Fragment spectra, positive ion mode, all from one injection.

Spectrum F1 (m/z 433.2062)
83.050(7) (C5H7O+)
83.086(1)
89.024(1)
101.060(2)
111.044(13) (C6H7O2+)
113.060(2)
127.075(5) (C7H11O2+)
129.055(6) (C6H9O3+)
137.060(1)
155.070(100) (C8H11O3+)
156.074(10)
173.081(22) (C8H13O4+)
174.084(2)
199.096(2)
217.107(15) (C10H17O5+)
218.110(2)
261.133(2)
345.154(2)
389.180(9) (C18H29O9+ loss of C2H4O)
390.184(3)
433.206(36) (C20H33O10+ precursor)
Assignment: [M+H]+ of C20H32O10; best candidate, uncertain: 1,4,7,14,17,20-hexaoxacyclohexacosane-8,13,21,26-tetrone, O=C1CCCCC(=O)OCCOCCOC(=O)CCCCC(=O)OCCOCCO1. Class: Carboxylic acids and derivatives. Confidence 0.67. tR 340 s.
Possible structures for C20H32O10 [M+H]+ (probability): 1,4,7,14,17,20-hexaoxacyclohexacosane-8,13,21,26-tetrone, O=C1CCCCC(=O)OCCOCCOC(=O)CCCCC(=O)OCCOCCO1 67% | other 33%

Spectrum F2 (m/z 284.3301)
85.102(1)
102.128(3) (C6H16N+)
172.206(2)
184.205(1)
186.221(50) (C12H28N+ loss of C7H14)
187.225(7)
198.221(1)
228.268(1)
284.331(100) (C19H42N+ precursor)
Assignment: Best ion formula, uncertain: C19H42N+. Confidence 0.77. tR 337 s.

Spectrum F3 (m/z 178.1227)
81.071(1)
88.022(3)
91.055(15) (C7H7+ loss of C4H9NO)
92.059(1)
95.087(1)
107.086(1)
109.103(1)
116.002(1)
119.049(43) (C8H7O+ loss of C3H9N)
120.053(4)
121.066(2) (C8H9O+ loss of C3H7N)
123.082(2) (C8H11O+ loss of C3H5N)
132.103(2)
132.960(1)
137.097(1)
155.975(4)
172.954(1)
178.122(100) (C11H16NO+ precursor)
Assignment: The ion is C11H16NO+. A better scan would help confirm this. Confidence 0.94. tR 342 s.

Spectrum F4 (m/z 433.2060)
83.050(7) (C5H7O+)
83.086(2)
89.024(1)
101.060(2)
111.044(14) (C6H7O2+)
113.060(2)
127.075(4) (C7H11O2+)
129.055(6) (C6H9O3+)
137.060(1)
155.070(100) (C8H11O3+)
156.073(10)
173.081(22) (C8H13O4+)
174.084(2)
199.096(2)
217.107(16) (C10H17O5+)
218.110(2)
261.133(3)
345.154(2)
389.180(9) (C18H29O9+ loss of C2H4O)
390.184(2)
433.206(35) (C20H33O10+ precursor)
Assignment: [M+H]+ of C20H32O10; best candidate, uncertain: 1,4,7,14,17,20-hexaoxacyclohexacosane-8,13,21,26-tetrone, O=C1CCCCC(=O)OCCOCCOC(=O)CCCCC(=O)OCCOCCO1. Class: Carboxylic acids and derivatives. Confidence 0.67. tR 334 s.
Possible structures for C20H32O10 [M+H]+ (probability): 1,4,7,14,17,20-hexaoxacyclohexacosane-8,13,21,26-tetrone, O=C1CCCCC(=O)OCCOCCOC(=O)CCCCC(=O)OCCOCCO1 67% | other 33%

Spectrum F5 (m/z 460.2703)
119.086(100) (C9H11+)
120.083(2)
120.091(15)
135.082(23) (C9H11O+)
217.749(3)
324.899(3)
Assignment: Best ion formula, uncertain: C26H38NO6+. A better scan would help confirm this. Confidence 0.69. tR 330 s.

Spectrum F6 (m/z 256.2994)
84.960(1)
140.068(1)
144.175(14) (C9H22N+)
145.178(2)
176.938(1)
186.222(1) (C12H28N+ loss of C5H10)
204.932(1)
232.928(1)
250.938(1)
256.299(100) (C17H38N+ precursor)
Assignment: The ion is C17H38N+. Class: Organonitrogen compounds. A better scan would help confirm this. Confidence 0.98. tR 335 s.

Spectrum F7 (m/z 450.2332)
83.046(1)
83.050(6) (C5H7O+)
83.087(1)
111.044(12) (C6H7O2+)
113.061(1)
127.076(2)
129.056(5) (C6H9O3+)
155.070(100) (C8H11O3+)
156.076(9)
173.081(24) (C8H13O4+)
199.097(1)
217.107(18) (C10H17O5+)
218.114(1)
261.137(3)
345.158(1)
389.179(10) (C18H29O9+ loss of C2H7NO)
390.185(2)
433.206(79) (C20H33O10+ loss of NH3)
434.211(25)
435.220(3)
Assignment: [M+NH4]+ of C20H32O10, probably 1,4,7,14,17,20-hexaoxacyclohexacosane-8,13,21,26-tetrone, O=C1CCCCC(=O)OCCOCCOC(=O)CCCCC(=O)OCCOCCO1. Class: Carboxylic acids and derivatives. Confidence 0.74. tR 330 s.
Possible structures for C20H32O10 [M+NH4]+ (probability): 1,4,7,14,17,20-hexaoxacyclohexacosane-8,13,21,26-tetrone, O=C1CCCCC(=O)OCCOCCOC(=O)CCCCC(=O)OCCOCCO1 74% | other 26%

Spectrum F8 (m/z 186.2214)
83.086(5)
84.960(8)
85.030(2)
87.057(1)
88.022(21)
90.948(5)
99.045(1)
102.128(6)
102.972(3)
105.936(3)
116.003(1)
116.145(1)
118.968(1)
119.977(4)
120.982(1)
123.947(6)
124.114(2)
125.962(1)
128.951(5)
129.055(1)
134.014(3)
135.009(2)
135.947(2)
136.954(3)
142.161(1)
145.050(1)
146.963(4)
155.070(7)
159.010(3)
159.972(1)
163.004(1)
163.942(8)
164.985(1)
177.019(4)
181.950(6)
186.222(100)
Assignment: Best ion formula, uncertain: C12H28N+. Possibly formed in the source. tR 339 s.

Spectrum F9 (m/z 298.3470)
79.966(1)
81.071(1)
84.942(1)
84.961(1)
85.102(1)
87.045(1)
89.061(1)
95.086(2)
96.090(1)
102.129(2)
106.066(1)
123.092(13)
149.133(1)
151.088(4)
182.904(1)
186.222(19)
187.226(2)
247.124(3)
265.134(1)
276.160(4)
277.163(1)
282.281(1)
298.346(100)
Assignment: The ion is C20H44N+. A better scan would help confirm this. tR 343 s.

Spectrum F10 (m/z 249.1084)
81.071(15) (C6H9+)
81.886(4)
84.961(4)
87.045(4) (C4H7O2+)
111.045(7) (C6H7O2+)
124.088(6)
129.056(4) (C6H9O3+)
173.083(7) (C8H13O4+ loss of C4H5Na)
191.871(4)
193.064(4)
203.940(4)
226.957(8)
249.110(100) (C12H18NaO4+ precursor)
Assignment: Best ion formula, uncertain: C12H18NaO4+. A better scan would help confirm this. Confidence 0.76. tR 342 s.

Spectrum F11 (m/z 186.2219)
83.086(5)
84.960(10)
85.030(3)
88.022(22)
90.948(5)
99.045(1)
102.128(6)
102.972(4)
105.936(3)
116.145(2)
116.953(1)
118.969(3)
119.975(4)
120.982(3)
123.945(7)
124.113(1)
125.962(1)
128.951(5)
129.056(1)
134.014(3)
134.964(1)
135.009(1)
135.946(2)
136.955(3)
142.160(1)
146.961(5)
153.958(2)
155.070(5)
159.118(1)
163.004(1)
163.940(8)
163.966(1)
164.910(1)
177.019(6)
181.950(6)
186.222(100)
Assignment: Best ion formula, uncertain: C12H28N+. Possibly formed in the source. tR 344 s.

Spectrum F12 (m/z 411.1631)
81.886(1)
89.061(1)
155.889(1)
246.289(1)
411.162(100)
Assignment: Best ion formula, uncertain: C18H28NaO9+. This ion alone may not settle the call. tR 343 s.

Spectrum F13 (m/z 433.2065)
83.050(7) (C5H7O+)
83.086(2)
89.024(1)
101.060(2)
111.044(13) (C6H7O2+)
112.048(1)
113.060(2)
127.075(5) (C7H11O2+)
129.055(6) (C6H9O3+)
137.060(1)
155.070(100) (C8H11O3+)
156.074(10)
173.081(21) (C8H13O4+)
174.084(2)
199.096(2)
217.107(16) (C10H17O5+)
218.110(2)
261.133(2)
345.154(2)
389.180(9) (C18H29O9+ loss of C2H4O)
390.182(2)
433.206(35) (C20H33O10+ precursor)
Assignment: [M+H]+ of C20H32O10; best candidate, uncertain: 1,4,7,14,17,20-hexaoxacyclohexacosane-8,13,21,26-tetrone, O=C1CCCCC(=O)OCCOCCOC(=O)CCCCC(=O)OCCOCCO1. Class: Carboxylic acids and derivatives. Confidence 0.67. tR 329 s.
Possible structures for C20H32O10 [M+H]+ (probability): 1,4,7,14,17,20-hexaoxacyclohexacosane-8,13,21,26-tetrone, O=C1CCCCC(=O)OCCOCCOC(=O)CCCCC(=O)OCCOCCO1 67% | other 33%

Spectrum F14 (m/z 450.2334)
83.050(5) (C5H7O+)
111.044(13) (C6H7O2+)
127.077(4) (C7H11O2+)
129.056(4)
155.070(100) (C8H11O3+)
156.076(10)
173.081(23) (C8H13O4+)
174.086(2)
199.099(1)
217.107(20) (C10H17O5+)
218.112(1)
261.136(1)
345.158(2)
389.180(10) (C18H29O9+ loss of C2H7NO)
390.189(2)
433.150(3)
433.206(82) (C20H33O10+ loss of NH3)
434.210(24)
435.215(3)
Assignment: [M+NH4]+ of C20H32O10, probably 1,4,7,14,17,20-hexaoxacyclohexacosane-8,13,21,26-tetrone, O=C1CCCCC(=O)OCCOCCOC(=O)CCCCC(=O)OCCOCCO1. Confidence 0.74. tR 345 s.
Possible structures for C20H32O10 [M+NH4]+ (probability): 1,4,7,14,17,20-hexaoxacyclohexacosane-8,13,21,26-tetrone, O=C1CCCCC(=O)OCCOCCOC(=O)CCCCC(=O)OCCOCCO1 74% | other 26%

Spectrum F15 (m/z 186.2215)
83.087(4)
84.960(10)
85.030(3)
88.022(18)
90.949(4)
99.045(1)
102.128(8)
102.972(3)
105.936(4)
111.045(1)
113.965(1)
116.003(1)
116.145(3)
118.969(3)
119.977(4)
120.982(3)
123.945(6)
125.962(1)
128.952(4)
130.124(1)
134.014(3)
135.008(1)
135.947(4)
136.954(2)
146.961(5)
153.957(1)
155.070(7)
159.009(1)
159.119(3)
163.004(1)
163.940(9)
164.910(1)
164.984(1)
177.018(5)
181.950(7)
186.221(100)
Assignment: Best ion formula, uncertain: C12H28N+. Possibly formed in the source. tR 332 s.

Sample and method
Species: Homo sapiens
Acquired on: Q Exactive
Study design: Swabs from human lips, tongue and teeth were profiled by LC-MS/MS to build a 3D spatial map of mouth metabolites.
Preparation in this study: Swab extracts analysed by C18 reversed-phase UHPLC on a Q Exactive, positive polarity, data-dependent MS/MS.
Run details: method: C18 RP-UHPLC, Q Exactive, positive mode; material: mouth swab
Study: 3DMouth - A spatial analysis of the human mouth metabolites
